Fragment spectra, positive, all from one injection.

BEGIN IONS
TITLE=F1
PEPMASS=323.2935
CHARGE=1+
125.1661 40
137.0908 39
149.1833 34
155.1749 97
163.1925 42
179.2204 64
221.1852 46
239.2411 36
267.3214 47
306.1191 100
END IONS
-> Best ion formula, uncertain: C21H39O2+. This scan alone may not settle the call. Some main peaks are unassigned, so the spectrum may be mixed. Retention time: 25.5 min.

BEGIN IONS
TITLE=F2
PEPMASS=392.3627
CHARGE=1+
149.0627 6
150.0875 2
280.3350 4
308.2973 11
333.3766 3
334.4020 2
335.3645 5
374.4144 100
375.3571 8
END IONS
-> Best ion formula, uncertain: C24H46N3O+. This scan alone may not settle the call. Some main peaks are unassigned, so the spectrum may be mixed. Retention time: 26.5 min.

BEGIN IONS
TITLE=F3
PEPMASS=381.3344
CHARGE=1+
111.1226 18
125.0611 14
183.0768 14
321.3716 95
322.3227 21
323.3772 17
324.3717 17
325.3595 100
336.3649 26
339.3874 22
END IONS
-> Composition C24H45O3+; not identified further. This scan alone may not settle the call. Some main peaks are unassigned, so the spectrum may be mixed. Retention time: 26.7 min.

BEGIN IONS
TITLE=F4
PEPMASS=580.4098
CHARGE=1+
149.0958 2
291.1938 10 C18H27O3+
356.2327 2
375.2509 8 C23H35O4+
376.2591 21 C21H34N3O3+
412.2954 14 C25H38N3O2+
440.2904 37 C26H38N3O3+
496.3524 100 C30H46N3O3+
524.3477 25 C31H46N3O4+
580.4103 25 C35H54N3O4+ (precursor)
END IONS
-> Best ion formula, uncertain: C35H54N3O4+. Confidence 0.64. Retention time: 26.3 min.

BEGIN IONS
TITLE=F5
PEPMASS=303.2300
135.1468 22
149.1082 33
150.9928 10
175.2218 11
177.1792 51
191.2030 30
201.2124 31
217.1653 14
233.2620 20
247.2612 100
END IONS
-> Composition C20H31O2+; not identified further. This scan alone may not settle the call. Some main peaks are unassigned, so the spectrum may be mixed. Retention time: 26.6 min.

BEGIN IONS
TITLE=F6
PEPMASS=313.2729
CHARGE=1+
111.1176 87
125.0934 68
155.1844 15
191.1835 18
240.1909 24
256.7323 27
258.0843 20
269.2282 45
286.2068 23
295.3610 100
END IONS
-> Composition C19H37O3+; not identified further. This scan alone may not settle the call. Some main peaks are unassigned, so the spectrum may be mixed. Retention time: 25.9 min.

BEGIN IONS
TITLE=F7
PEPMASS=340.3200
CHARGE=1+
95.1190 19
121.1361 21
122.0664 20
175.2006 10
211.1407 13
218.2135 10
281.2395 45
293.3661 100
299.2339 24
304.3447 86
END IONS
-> Best ion formula, uncertain: C21H42NO2+. Some main peaks are unassigned, so the spectrum may be mixed. Retention time: 25.7 min.

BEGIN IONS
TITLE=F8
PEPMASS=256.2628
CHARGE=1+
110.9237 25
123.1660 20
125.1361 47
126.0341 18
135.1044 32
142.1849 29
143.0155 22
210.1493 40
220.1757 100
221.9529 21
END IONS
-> Best ion formula, uncertain: C16H34NO+. This scan alone may not settle the call. Some main peaks are unassigned, so the spectrum may be mixed. Retention time: 26.0 min.

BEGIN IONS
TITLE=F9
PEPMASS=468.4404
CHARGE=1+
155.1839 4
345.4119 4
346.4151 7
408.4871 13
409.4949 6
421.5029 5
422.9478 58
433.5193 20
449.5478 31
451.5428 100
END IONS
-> Best ion formula, uncertain: C29H58NO3+. This scan alone may not settle the call. Some main peaks are unassigned, so the spectrum may be mixed. Retention time: 26.2 min.

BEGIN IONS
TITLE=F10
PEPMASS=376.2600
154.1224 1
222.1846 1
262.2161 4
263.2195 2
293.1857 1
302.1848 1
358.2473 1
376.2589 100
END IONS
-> Formula candidates: C21H34N3O3+, score 0.50. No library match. Retention time: 25.8 min.

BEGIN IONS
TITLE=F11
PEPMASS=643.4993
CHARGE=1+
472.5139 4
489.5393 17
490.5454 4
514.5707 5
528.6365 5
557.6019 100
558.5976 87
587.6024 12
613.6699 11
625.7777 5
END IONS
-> Reads as inorganic or metal-containing ion. This scan alone may not settle the call. Confidence 0.78. Retention time: 27.0 min.

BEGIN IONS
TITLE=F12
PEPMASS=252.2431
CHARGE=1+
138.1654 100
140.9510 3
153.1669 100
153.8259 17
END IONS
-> Composition C15H30N3+; not identified further. This scan alone may not settle the call. Some main peaks are unassigned, so the spectrum may be mixed. Retention time: 26.0 min.

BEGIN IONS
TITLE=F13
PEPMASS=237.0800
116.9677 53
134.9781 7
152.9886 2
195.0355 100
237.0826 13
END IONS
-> Likely calcium adduct ion: CaC8H21O3S+. Confidence 0.93. Retention time: 25.4 min.

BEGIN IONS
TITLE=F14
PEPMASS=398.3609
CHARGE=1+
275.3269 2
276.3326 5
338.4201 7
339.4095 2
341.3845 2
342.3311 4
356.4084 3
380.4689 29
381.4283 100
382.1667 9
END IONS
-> Composition C24H48NO3+; not identified further. This scan alone may not settle the call. Some main peaks are unassigned, so the spectrum may be mixed. Retention time: 26.8 min.

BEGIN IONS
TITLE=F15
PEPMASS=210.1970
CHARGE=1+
96.0806 5 C6H10N+
98.0963 17 C6H12N+
113.1071 10 C6H13N2+
138.1273 44 C9H16N+
148.1117 4
150.0907 3
153.1382 100 C9H17N2+
192.1375 3
193.1693 9 C12H21N2+
210.1957 23 C12H24N3+ (precursor)
END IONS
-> Ion C12H24N3+, likely [M+H]+ of C12H23N3; structure open. Confidence 0.85. Retention time: 27.2 min.

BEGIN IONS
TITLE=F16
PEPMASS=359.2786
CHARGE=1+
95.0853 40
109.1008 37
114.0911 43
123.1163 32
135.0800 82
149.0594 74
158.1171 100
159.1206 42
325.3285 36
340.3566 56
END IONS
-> Best ion formula, uncertain: C20H39O5+. Another ion of the same compound would help confirm this. Retention time: 25.2 min.

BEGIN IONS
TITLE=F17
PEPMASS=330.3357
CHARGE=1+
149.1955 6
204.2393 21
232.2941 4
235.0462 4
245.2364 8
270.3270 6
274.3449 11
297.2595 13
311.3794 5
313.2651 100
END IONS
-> Best ion formula, uncertain: C20H44NO2+. Some main peaks are unassigned, so the spectrum may be mixed. Retention time: 27.0 min.

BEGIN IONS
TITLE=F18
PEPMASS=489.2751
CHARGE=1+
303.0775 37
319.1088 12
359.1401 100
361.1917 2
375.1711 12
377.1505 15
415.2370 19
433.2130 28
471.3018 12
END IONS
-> Neutral losses: C4H8 to 433.2130. Formula candidates: C28H42O5P+, score 0.21. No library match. Retention time: 25.7 min.

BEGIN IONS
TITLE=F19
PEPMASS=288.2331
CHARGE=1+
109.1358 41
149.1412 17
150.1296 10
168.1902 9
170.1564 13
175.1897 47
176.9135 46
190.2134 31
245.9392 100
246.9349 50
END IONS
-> Best ion formula, uncertain: C19H30NO+. This scan alone may not settle the call. Some main peaks are unassigned, so the spectrum may be mixed. Retention time: 27.2 min.

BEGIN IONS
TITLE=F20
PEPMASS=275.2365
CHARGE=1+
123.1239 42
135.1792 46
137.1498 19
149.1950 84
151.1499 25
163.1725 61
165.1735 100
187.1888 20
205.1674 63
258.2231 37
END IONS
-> Best ion formula, uncertain: C19H31O+. This scan alone may not settle the call. Some main peaks are unassigned, so the spectrum may be mixed. Retention time: 26.5 min.

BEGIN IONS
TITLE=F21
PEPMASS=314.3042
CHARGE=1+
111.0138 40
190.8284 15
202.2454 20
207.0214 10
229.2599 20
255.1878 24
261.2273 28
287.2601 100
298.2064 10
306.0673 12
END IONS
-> Composition C19H40NO2+; not identified further. Some main peaks are unassigned, so the spectrum may be mixed. Retention time: 27.0 min.

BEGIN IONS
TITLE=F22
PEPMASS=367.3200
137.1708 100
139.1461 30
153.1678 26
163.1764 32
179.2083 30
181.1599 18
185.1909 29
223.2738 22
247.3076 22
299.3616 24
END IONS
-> Composition C23H43O3+; not identified further. This scan alone may not settle the call. Some main peaks are unassigned, so the spectrum may be mixed. Retention time: 26.5 min.

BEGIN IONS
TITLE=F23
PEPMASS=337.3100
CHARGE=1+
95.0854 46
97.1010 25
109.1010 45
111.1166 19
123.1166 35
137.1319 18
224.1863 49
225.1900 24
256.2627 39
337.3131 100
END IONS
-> By mass alone: 137.1319 C10H17+, 123.1166 C9H15+, 111.1166 C8H15+, 109.1010 C8H13+, 97.1010 C7H13+, 95.0854 C7H11+. No formula scored well. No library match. Retention time: 27.2 min.

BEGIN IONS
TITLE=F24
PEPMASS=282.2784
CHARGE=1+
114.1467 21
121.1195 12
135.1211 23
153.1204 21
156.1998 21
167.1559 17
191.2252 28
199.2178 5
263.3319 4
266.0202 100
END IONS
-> Best ion formula, uncertain: C18H36NO+. Some main peaks are unassigned, so the spectrum may be mixed. Retention time: 25.4 min.

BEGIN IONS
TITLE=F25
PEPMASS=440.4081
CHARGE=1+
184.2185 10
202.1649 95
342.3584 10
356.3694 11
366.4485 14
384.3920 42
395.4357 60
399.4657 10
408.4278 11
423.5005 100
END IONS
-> Best ion formula, uncertain: C27H54NO3+. Another ion of the same compound would help confirm this. Some main peaks are unassigned, so the spectrum may be mixed. Retention time: 27.1 min.

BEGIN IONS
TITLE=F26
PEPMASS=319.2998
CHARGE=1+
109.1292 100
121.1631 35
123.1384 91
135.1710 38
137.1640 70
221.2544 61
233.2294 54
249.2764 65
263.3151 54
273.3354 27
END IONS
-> Composition C22H39O+; not identified further. This scan alone may not settle the call. Some main peaks are unassigned, so the spectrum may be mixed. Retention time: 25.1 min.

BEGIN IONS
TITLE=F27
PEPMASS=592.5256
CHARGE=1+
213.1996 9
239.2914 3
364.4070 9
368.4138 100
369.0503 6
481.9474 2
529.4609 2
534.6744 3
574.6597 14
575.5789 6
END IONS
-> Reads as inorganic or metal-containing ion. This scan alone may not settle the call. Confidence 0.78. Retention time: 25.5 min.

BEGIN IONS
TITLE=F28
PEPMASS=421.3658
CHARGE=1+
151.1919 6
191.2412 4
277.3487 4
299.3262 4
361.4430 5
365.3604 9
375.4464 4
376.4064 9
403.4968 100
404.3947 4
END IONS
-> Composition C27H49O3+; not identified further. This scan alone may not settle the call. Some main peaks are unassigned, so the spectrum may be mixed. Retention time: 25.6 min.

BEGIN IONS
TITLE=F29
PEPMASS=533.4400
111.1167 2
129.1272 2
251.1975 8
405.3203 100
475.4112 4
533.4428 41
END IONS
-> Formula candidates: C31H57N4O3+, score 0.30. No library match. Retention time: 26.8 min.

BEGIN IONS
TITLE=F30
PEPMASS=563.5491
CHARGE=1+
95.0852 16 C7H11+
97.1011 21 C7H13+
109.1007 27 C8H13+
123.1164 20 C9H15+
140.1430 25 C9H18N+
247.2419 32 C18H31+
265.2521 37 C18H33O+
282.2787 100 C18H36NO+
295.1945 26
313.2050 45
END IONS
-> Best ion formula, uncertain: C36H71N2O2+. Another ion of the same compound would help confirm this. Confidence 0.73. Retention time: 25.8 min.

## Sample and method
Source: Homo sapiens
Instrument: LTQ Orbitrap Velos
Study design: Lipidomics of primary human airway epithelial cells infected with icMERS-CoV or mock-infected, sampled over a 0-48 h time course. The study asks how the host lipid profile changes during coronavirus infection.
Sample: material: primary human airway epithelial cells; treatment: mock infection; method: lipidomics LC-MS/MS positive mode, HSS T3 column, LTQ Orbitrap Velos; time: 0 h
Study: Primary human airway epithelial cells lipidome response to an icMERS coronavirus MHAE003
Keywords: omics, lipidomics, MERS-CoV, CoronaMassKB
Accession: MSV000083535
